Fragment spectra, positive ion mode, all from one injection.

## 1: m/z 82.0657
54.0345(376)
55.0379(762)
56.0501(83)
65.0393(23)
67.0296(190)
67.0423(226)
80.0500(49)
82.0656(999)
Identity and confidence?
Ion C5H8N+, likely [M+H]+ of C5H7N; structure open. It comes off at 9.7 min.

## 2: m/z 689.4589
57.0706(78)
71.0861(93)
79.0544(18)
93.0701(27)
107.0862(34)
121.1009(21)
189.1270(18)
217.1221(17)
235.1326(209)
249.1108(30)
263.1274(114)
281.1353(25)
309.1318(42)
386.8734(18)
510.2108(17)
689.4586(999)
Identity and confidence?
Low-mass fragments fit 121.1009 C9H13+, 107.0862 C8H11+, 93.0701 C7H9+, 79.0544 C6H7+, 71.0861 C5H11+, 57.0706 C4H9+. Tentative formulas, best first: C38H66NaO9+ (91% of fragment height). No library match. It comes off at 9.8 min.

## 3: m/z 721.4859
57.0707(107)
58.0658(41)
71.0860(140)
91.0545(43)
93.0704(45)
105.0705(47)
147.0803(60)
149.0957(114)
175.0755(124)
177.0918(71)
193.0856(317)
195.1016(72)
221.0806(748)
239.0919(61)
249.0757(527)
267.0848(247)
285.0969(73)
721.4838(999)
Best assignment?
Low-mass fragments fit 105.0705 C8H9+, 93.0704 C7H9+, 91.0545 C7H7+, 71.0860 C5H11+, 58.0658 C3H8N+, 57.0707 C4H9+. No formula scored well. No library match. It comes off at 9.9 min.

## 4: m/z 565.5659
57.0706(97) <C4H9+>
71.0861(40)
281.2949(343) <C18H37N2+>
282.2786(999) <C18H36NO+>
299.3050(214) <C18H39N2O+>
309.3262(282) <C20H41N2+>
310.3097(916) <C20H40NO+>
327.3363(237) <C20H43N2O+>
565.5637(174) <C36H73N2O2+ (precursor)>
What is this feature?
Likely N-[2-(hexadecanoylamino)ethyl]octadecanamide, CCCCCCCCCCCCCCCCCC(=O)NCCNC(=O)CCCCCCCCCCCCCCC or a close isomer (C36H72N2O2, [M+H]+). Likely class: Fatty Acyls. (p = 0.73). It comes off at 10.0 min.
Possible structures for C36H72N2O2 [M+H]+ (probability): N-[2-(hexadecanoylamino)ethyl]octadecanamide, CCCCCCCCCCCCCCCCCC(=O)NCCNC(=O)CCCCCCCCCCCCCCC: 0.73 | not listed: 0.27

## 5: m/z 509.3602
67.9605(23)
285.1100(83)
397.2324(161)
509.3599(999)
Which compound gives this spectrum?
Best ion formula, uncertain: C31H50NaO4+. This ion alone may not settle the call. It comes off at 10.0 min.

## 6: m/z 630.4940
57.0706(159) <C4H9+>
71.0861(147) <C5H11+>
93.0702(63) <C7H9+>
95.0495(109) <C6H7O+>
121.0648(365) <C8H9O+>
123.0805(372) <C8H11O+>
141.0548(280) <C7H9O3+>
149.0597(233) <C9H9O2+>
151.0750(473) <C9H11O2+>
167.0701(589) <C9H11O3+>
169.0494(512) <C8H9O4+>
169.0861(176) <C9H13O3+>
195.0652(749) <C10H11O4+>
197.0804(255) <C10H13O4+>
223.0594(328) <C11H11O5+>
241.0705(999) <C11H13O6+>
297.1329(517) <C15H21O6+>
315.1421(124)
What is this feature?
Ion C35H68NO8+, likely [M+NH4]+ of C35H64O8; structure open. (p = 0.79). It comes off at 10.0 min.

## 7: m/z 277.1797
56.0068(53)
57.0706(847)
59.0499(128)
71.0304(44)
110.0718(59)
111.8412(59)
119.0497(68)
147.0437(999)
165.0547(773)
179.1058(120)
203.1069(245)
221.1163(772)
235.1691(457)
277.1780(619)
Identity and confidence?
Precursor loses C2H2O to 235.1691, C4H8 to 221.1163. Tentative formulas, best first: C17H25O3+ (68% of fragment height). Under C17H25O3+: peaks explained: 235.1691 C15H23O2+, 203.1069 C13H15O2+, 165.0547 C9H9O3+, 147.0437 C9H7O2+, 119.0497 C8H7O+, 59.0499 C3H7O+, 57.0706 C4H9+. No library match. It comes off at 10.1 min.

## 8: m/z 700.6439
55.0550(225) <C4H7+>
56.0502(187) <C3H6N+>
57.0706(242) <C4H9+>
60.0451(986) <C2H6NO+>
67.0549(367) <C5H7+>
69.0706(228) <C5H9+>
79.0548(173) <C6H7+>
81.0703(422) <C6H9+>
82.0656(180) <C5H8N+>
86.0606(183) <C4H8NO+>
93.0703(218) <C7H9+>
95.0859(336) <C7H11+>
264.2677(642) <C18H34N+>
282.2783(934) <C18H36NO+>
300.2881(277)
664.6235(328) <C42H82NO4+ (loss of 2 H2O)>
682.6344(999) <C42H84NO5+ (loss of H2O)>
700.6478(143) <C42H86NO6+ (precursor)>
What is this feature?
Ion C42H86NO6+, likely [M+H]+ of C42H85NO6; structure open. Likely class: Sphingolipids. (p = 0.90). It comes off at 10.2 min.

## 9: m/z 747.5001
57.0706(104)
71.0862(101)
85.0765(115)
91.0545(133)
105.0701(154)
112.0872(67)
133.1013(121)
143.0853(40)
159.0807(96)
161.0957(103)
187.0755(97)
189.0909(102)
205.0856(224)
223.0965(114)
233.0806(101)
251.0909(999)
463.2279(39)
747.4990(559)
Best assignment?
Low-mass fragments fit 133.1013 C10H13+, 105.0701 C8H9+, 91.0545 C7H7+, 85.0765 C4H9N2+, 71.0862 C5H11+, 57.0706 C4H9+. No formula scored well. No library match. It comes off at 10.2 min.

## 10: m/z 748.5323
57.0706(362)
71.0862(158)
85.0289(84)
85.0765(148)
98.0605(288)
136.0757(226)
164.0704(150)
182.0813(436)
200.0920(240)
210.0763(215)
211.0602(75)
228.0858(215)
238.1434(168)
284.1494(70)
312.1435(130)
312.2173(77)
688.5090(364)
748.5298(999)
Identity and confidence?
Low-mass fragments fit 98.0605 C5H8NO+, 85.0765 C4H9N2+, 85.0289 C4H5O2+, 71.0862 C5H11+, 57.0706 C4H9+. No formula scored well. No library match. It comes off at 10.3 min.

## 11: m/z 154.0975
56.0501(192) <C3H6N+ (loss of C4H6N2O)>
68.0501(184) <C4H6N+ (loss of C3H6N2O)>
70.0657(333) <C4H8N+ (loss of C3H4N2O)>
71.0609(180) <C3H7N2+ (loss of C4H5NO)>
72.0449(372) <C3H6NO+ (loss of C4H6N2)>
72.0813(243) <C4H10N+ (loss of C3H2N2O)>
83.0608(185) <C4H7N2+ (loss of C3H5NO)>
95.0607(401) <C5H7N2+ (loss of C2H5NO)>
97.0763(188) <C5H9N2+ (loss of C2H3NO)>
111.0919(826) <C6H11N2+ (loss of HNCO)>
112.0509(187) <C4H6N3O+ (loss of C3H6)>
112.0873(999) <C5H10N3+ (loss of C2H2O)>
113.0711(210) <C5H9N2O+ (loss of C2H3N)>
113.0903(223)
113.1075(224)
136.0868(301) <C7H10N3+ (loss of H2O)>
137.1070(290)
154.0974(555) <C7H12N3O+ (precursor)>
Best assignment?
Ion C7H12N3O+, likely [M+H]+ of C7H11N3O; structure open. (p = 0.88). It comes off at 10.3 min.
Possible structures for C7H11N3O [M+H]+ (probability): N-Acetylhistamine, CC(=O)NCCc1c[nH]cn1: 0.37 | not listed: 0.63

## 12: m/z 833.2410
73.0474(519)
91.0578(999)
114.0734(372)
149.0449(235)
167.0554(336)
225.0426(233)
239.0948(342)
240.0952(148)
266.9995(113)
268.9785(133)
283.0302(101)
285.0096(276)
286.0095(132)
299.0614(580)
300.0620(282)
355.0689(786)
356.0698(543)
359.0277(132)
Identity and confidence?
Reads as siloxane background ion. (p = 0.95). It comes off at 10.4 min.

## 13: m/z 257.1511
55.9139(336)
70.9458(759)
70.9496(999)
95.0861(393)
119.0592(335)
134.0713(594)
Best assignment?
Best ion formula, uncertain: C13H17N6+. This ion alone may not settle the call. It comes off at 10.5 min.

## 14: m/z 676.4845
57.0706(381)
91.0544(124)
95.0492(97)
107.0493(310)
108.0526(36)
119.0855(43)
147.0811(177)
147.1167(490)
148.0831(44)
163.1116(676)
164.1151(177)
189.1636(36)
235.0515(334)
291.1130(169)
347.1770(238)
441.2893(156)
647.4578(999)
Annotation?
Low-mass fragments fit 147.1167 C11H15+, 91.0544 C7H7+, 57.0706 C4H9+. No formula scored well. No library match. It comes off at 10.5 min.

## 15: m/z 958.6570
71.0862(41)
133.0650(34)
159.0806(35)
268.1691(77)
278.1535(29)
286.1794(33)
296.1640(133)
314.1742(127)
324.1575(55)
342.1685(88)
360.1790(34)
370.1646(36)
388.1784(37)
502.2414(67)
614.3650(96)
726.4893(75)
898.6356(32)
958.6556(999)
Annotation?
Precursor loses C2H4O2 to 898.6356. Low-mass fragments fit 71.0862 C5H11+. No formula scored well. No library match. It comes off at 10.5 min.

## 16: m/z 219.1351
81.0450(94) <C4H5N2+ (loss of C6H10N4)>
95.0608(162) <C5H7N2+ (loss of C5H8N4)>
109.0763(144) <C6H9N2+ (loss of C4H6N4)>
110.0714(456) <C5H8N3+ (loss of C5H7N3)>
112.0870(363) <C5H10N3+ (loss of C5H5N3)>
123.0919(125) <C7H11N2+ (loss of C3H4N4)>
135.0661(107) <C6H7N4+ (loss of C4H8N2)>
136.0869(719) <C7H10N3+ (loss of C3H5N3)>
137.0822(415) <C6H9N4+ (loss of C4H6N2)>
151.0982(126) <C7H11N4+ (loss of C3H4N2)>
160.0873(104) <C9H10N3+ (loss of CH5N3)>
161.0820(395) <C8H9N4+ (loss of C2H6N2)>
176.0936(94) <C8H10N5+ (loss of C2H5N)>
177.1133(300)
178.1089(286) <C8H12N5+ (loss of C2H3N)>
202.1081(160) <C10H12N5+ (loss of NH3)>
203.1431(111)
219.1372(999) <C10H15N6+ (precursor)>
What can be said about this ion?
Best ion formula, uncertain: C10H15N6+. (p = 0.74). It comes off at 10.6 min.

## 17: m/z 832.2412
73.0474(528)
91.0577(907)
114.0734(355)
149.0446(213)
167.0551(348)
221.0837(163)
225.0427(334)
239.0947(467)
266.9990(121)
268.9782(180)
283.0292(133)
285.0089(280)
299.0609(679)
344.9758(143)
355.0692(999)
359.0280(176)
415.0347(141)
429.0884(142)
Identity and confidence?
Reads as siloxane background ion. (p = 0.95). It comes off at 10.6 min.

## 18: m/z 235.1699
56.0500(22)
57.0707(311) <C4H9+ (loss of C11H14O2)>
83.0611(26)
101.0604(23) <C5H9O2+ (loss of C10H14)>
107.0609(20)
109.0761(31)
110.0712(29)
111.0921(23)
112.0869(28)
114.1024(26)
124.0870(176)
127.8277(20)
145.1871(20)
152.0816(28)
177.1134(31)
179.1064(272) <C11H15O2+ (loss of C4H8)>
218.1401(40)
235.1685(999) <C15H23O2+ (precursor)>
Annotation?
Likely 3,5-Ditert-butyl-4-hydroxybenzaldehyde, CC(C)(C)c1cc(C=O)cc(C(C)(C)C)c1O (C15H22O2, [M+H]+). (p = 0.74). It comes off at 10.7 min.
Possible structures for C15H22O2 [M+H]+ (probability): 3,5-Ditert-butyl-4-hydroxybenzaldehyde, CC(C)(C)c1cc(C=O)cc(C(C)(C)C)c1O: 0.74 | 3,5-Di-tert-butylsalicylaldehyde, CC(C)(C)c1cc(C=O)c(O)c(C(C)(C)C)c1: 0.08 | not listed: 0.18

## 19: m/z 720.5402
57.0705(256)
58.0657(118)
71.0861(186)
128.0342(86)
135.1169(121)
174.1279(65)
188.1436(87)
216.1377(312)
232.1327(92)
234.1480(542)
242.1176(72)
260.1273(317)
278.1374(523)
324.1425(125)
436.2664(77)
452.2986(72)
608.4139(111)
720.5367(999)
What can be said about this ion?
Low-mass fragments fit 174.1279 C12H16N+, 135.1169 C10H15+, 128.0342 C5H6NO3+, 71.0861 C5H11+, 58.0657 C3H8N+, 57.0705 C4H9+. No formula scored well. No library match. It comes off at 10.7 min.

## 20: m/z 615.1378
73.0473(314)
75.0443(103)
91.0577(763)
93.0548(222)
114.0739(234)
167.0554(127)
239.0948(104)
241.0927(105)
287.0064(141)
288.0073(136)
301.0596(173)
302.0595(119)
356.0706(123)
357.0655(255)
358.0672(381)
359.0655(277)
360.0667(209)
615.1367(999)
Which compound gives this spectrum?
Low-mass fragments fit 93.0548 C3H9O3+, 75.0443 C3H7O2+. No formula scored well. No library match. It comes off at 10.9 min.

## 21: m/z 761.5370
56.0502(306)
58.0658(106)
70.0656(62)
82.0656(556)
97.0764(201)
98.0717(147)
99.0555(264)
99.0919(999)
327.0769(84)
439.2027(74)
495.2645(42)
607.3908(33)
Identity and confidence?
Low-mass fragments fit 99.0919 C5H11N2+, 99.0555 C4H7N2O+, 97.0764 C5H9N2+, 82.0656 C5H8N+, 70.0656 C4H8N+, 58.0658 C3H8N+, 56.0502 C3H6N+. No formula scored well. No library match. It comes off at 11.1 min.

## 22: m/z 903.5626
405.2063(131)
419.2236(108)
421.2385(146)
451.2119(282)
465.2268(269)
488.2188(101) <C28H30N3O5+>
493.2596(215)
503.2433(779)
521.2530(321)
523.2324(137)
537.2492(618) <C32H33N4O4+>
538.2572(356)
565.2426(356) <C33H33N4O5+>
581.2744(114) <C34H37N4O5+>
607.2536(110) <C35H35N4O6+>
625.2650(999) <C35H37N4O7+>
885.5519(263) <C55H73N4O6+ (loss of H2O)>
903.5590(518) <C55H75N4O7+ (precursor)>
Which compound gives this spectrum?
Tentatively C=Cc1c(C)c2cc3nc(c4c5nc(cc6[nH]c(cc1[nH]2)c(C)c6CC)C(C)=C5C(=O)OC4(O)C(=O)OC)C(CCC(=O)OCC=C(C)CCCC(C)CCCC(C)CCCC(C)C)C3C or a related isomer (C55H74N4O7, [M+H]+). (p = 0.59). It comes off at 11.2 min.
Possible structures for C55H74N4O7 [M+H]+ (probability): C=Cc1c(C)c2cc3nc(c4c5nc(cc6[nH]c(cc1[nH]2)c(C)c6CC)C(C)=C5C(=O)OC4(O)C(=O)OC)C(CCC(=O)OCC=C(C)CCCC(C)CCCC(C)CCCC(C)C)C3C: 0.59 | not listed: 0.41

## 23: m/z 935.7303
67.0548(108) <C5H7+>
69.0704(63) <C5H9+>
79.0548(66) <C6H7+>
81.0705(104) <C6H9+>
83.0861(18) <C6H11+>
91.0547(17) <C7H7+>
93.0703(50) <C7H9+>
95.0859(82) <C7H11+>
105.0700(14) <C8H9+>
109.1017(18) <C8H13+>
121.1010(18) <C9H13+>
135.1169(15) <C10H15+>
300.1602(18)
335.2194(102) <C18H32NaO4+>
653.4737(59) <C39H66NaO6+>
655.4965(20) <C41H67O6+>
792.3780(15)
935.7299(999) <C57H100NaO8+ (precursor)>
Identity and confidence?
Best ion formula, uncertain: C57H100NaO8+. It comes off at 11.3 min.

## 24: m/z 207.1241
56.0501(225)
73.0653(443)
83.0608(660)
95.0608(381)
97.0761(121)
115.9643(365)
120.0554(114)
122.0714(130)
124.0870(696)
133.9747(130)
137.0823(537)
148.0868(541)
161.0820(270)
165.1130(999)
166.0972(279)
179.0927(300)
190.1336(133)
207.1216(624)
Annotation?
Precursor loses C2H4 to 179.0927, C2H2O to 165.1130, C2H6O to 161.0820. Low-mass fragments fit 166.0972 C8H12N3O+, 148.0868 C8H10N3+, 124.0870 C6H10N3+, 122.0714 C6H8N3+, 120.0554 C6H6N3+, 97.0761 C5H9N2+, 95.0608 C5H7N2+, 83.0608 C4H7N2+, 73.0653 C4H9O+, 56.0501 C3H6N+. Tentative formulas, best first: C10H15N4O+ (88% of fragment height). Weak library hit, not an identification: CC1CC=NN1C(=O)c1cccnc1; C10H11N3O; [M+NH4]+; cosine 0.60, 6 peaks. It comes off at 11.3 min.

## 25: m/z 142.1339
56.0503(301) <C3H6N+ (loss of C4H10N2)>
58.0658(226) <C3H8N+ (loss of C4H8N2)>
59.0611(441) <C2H7N2+ (loss of C5H9N)>
59.9309(418)
70.0658(714) <C4H8N+ (loss of C3H8N2)>
72.0815(198) <C4H10N+ (loss of C3H6N2)>
83.0609(201) <C4H7N2+ (loss of C3H9N)>
84.0812(612) <C5H10N+ (loss of C2H6N2)>
96.0813(234) <C6H10N+ (loss of CH6N2)>
97.0762(192) <C5H9N2+ (loss of C2H7N)>
98.0717(213) <C4H8N3+ (loss of C3H8)>
100.0508(893)
100.0872(501) <C4H10N3+ (loss of C3H6)>
111.0917(209) <C6H11N2+ (loss of CH5N)>
112.0870(315) <C5H10N3+ (loss of C2H6)>
118.9675(999)
125.1071(535) <C7H13N2+ (loss of NH3)>
142.1338(470) <C7H16N3+ (precursor)>
Annotation?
Ion formula C7H16N3+; adduct and structure open. (p = 0.96). It comes off at 11.4 min.

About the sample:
Instrument: Q Exactive Plus
Study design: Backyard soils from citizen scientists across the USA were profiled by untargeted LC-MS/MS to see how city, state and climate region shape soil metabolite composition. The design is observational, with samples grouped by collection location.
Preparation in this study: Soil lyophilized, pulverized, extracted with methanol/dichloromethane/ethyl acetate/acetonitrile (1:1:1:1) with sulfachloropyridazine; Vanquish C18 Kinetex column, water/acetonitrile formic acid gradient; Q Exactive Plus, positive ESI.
Setting: city: La Crosse
State: WI
Material: backyard soil
Extract: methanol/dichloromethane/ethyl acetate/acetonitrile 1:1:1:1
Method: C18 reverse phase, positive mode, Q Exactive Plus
Data set: Universtiy of Oklahoma USA soils 2019
Keywords: soil, citizen science
